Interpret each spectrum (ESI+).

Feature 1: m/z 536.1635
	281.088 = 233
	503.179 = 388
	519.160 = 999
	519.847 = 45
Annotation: Likely siloxane background ion. This scan alone may not settle the call. Elutes at 25.8 min.

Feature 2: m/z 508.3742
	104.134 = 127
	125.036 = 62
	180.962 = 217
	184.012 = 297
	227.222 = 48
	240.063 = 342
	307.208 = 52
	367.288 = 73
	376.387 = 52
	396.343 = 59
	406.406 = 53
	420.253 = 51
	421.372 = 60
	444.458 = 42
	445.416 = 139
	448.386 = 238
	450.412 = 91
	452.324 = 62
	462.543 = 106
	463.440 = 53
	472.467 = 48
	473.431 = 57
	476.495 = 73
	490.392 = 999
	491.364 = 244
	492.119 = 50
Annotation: Best ion formula, uncertain: C26H55NO6P+. Elutes at 25.9 min.

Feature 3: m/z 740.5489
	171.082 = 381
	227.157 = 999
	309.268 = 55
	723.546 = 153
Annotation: Composition C38H78NO12+; not identified further. This scan alone may not settle the call. Much of the strong signal is not assigned to this ion. Elutes at 26.0 min.

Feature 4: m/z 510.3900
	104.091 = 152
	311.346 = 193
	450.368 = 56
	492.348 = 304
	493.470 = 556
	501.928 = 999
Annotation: Best ion formula, uncertain: C26H57NO6P+. Much of the strong signal is not assigned to this ion. Elutes at 26.2 min.

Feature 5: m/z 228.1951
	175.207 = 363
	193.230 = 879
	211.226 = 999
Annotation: Best ion formula, uncertain: C13H26NO2+. This scan alone may not settle the call. Much of the strong signal is not assigned to this ion. Elutes at 26.3 min.

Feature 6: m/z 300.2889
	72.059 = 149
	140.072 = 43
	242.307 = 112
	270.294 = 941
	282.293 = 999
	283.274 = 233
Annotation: Best ion formula, uncertain: C18H38NO2+. Elutes at 26.3 min.

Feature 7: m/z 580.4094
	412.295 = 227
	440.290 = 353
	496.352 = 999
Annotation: Fragments: 496.352 C30H46N3O3+, 440.290 C26H38N3O3+. Best ion formula, uncertain: C35H54N3O4+. Elutes at 26.4 min.

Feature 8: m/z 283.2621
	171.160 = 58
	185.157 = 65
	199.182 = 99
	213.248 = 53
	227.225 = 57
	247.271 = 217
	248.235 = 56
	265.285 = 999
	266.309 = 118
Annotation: Best ion formula, uncertain: C18H35O2+. This scan alone may not settle the call. Much of the strong signal is not assigned to this ion. Elutes at 26.5 min.

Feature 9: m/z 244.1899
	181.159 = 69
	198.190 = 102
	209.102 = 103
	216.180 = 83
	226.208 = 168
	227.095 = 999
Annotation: Composition C13H26NO3+; not identified further. This scan alone may not settle the call. Much of the strong signal is not assigned to this ion. Elutes at 26.5 min.

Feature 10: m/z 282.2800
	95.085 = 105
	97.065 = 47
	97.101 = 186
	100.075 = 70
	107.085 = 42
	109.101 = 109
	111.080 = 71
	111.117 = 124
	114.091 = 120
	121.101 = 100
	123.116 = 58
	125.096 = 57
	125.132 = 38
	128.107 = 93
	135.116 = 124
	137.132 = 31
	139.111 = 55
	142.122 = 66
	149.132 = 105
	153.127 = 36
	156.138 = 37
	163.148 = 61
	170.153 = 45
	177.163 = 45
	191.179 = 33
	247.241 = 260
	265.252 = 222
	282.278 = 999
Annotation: Fragment formulas: 265.252 C18H33O+, 247.241 C18H31+. A weak lead: FA 18:1 amide, C18H35NO, [M+H]+. Elutes at 26.6 min.

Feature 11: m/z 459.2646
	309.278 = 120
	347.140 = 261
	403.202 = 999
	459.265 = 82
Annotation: Best ion formula, uncertain: C27H40O4P+. Elutes at 26.6 min.

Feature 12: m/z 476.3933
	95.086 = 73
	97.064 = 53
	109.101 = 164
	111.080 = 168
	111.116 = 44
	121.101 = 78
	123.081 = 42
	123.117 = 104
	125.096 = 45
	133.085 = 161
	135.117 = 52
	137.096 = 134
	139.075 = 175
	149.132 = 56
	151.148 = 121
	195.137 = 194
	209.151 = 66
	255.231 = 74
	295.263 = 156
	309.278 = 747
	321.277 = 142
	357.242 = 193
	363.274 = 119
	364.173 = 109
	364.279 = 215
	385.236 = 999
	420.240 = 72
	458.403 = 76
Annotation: Likely formula C26H50O6 ([M+NH4]+, ion C26H54NO6+). Much of the strong signal is not assigned to this ion. Elutes at 26.7 min.

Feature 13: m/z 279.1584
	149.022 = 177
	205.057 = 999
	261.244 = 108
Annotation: Composition C16H23O4+; not identified further. This scan alone may not settle the call. Much of the strong signal is not assigned to this ion. Elutes at 26.8 min.

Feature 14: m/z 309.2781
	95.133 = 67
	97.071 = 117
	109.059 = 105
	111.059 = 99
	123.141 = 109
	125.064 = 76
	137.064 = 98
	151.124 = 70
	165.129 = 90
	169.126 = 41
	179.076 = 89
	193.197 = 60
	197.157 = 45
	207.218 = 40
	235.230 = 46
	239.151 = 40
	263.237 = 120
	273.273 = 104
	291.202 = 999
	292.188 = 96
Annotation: Composition C20H37O2+; not identified further. This scan alone may not settle the call. Much of the strong signal is not assigned to this ion. Elutes at 26.9 min.

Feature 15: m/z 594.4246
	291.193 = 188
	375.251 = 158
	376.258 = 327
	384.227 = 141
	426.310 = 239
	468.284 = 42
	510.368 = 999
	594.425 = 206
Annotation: Candidate ion formulas, none certain: C34H61NO5P+ (score 0.42, explains 100%). Elutes at 26.9 min.

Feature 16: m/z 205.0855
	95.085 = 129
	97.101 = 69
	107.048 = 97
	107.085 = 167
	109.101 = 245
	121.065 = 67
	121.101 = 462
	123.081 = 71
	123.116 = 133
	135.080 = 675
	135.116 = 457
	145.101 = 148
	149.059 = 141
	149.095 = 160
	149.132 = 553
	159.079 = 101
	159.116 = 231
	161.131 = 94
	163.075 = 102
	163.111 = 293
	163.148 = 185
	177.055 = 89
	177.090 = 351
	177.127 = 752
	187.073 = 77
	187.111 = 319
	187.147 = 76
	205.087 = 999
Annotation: Composition C12H13O3+; not identified further. Elutes at 27.1 min.

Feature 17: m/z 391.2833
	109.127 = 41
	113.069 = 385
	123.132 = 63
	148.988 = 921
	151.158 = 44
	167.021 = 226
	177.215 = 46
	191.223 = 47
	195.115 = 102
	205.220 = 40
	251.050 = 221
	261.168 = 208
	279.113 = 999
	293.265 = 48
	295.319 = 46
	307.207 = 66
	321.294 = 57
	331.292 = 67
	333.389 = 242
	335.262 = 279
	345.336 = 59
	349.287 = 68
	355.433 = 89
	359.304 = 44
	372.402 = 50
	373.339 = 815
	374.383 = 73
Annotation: Best ion formula, uncertain: C24H39O4+. This scan alone may not settle the call. Much of the strong signal is not assigned to this ion. Elutes at 27.3 min.

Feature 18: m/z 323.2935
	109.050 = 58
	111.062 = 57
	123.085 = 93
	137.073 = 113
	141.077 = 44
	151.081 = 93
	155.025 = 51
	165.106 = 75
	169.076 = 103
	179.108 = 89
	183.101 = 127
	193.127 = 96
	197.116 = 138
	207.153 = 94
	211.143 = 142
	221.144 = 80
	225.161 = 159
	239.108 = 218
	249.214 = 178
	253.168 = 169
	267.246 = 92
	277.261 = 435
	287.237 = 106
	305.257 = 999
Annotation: Composition C21H39O2+; not identified further. This scan alone may not settle the call. Much of the strong signal is not assigned to this ion. Elutes at 27.4 min.

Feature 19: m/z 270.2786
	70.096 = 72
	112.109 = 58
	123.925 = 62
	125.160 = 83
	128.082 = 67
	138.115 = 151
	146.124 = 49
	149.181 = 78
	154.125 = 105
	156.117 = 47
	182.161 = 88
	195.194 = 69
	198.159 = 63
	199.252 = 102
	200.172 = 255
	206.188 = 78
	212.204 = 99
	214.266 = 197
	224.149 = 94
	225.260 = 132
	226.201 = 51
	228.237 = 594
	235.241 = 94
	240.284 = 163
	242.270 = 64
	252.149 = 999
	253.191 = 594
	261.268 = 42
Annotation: Best ion formula, uncertain: C17H36NO+. This scan alone may not settle the call. Elutes at 27.5 min.

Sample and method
Sample origin: Homo sapiens
Mass spectrometer: LTQ Orbitrap Velos
Sample metadata: material: primary lung fibroblasts; time: 0 h; treatment: mock infection (control); method: lipidomics LC-MS/MS, HSST3 column, positive mode
Data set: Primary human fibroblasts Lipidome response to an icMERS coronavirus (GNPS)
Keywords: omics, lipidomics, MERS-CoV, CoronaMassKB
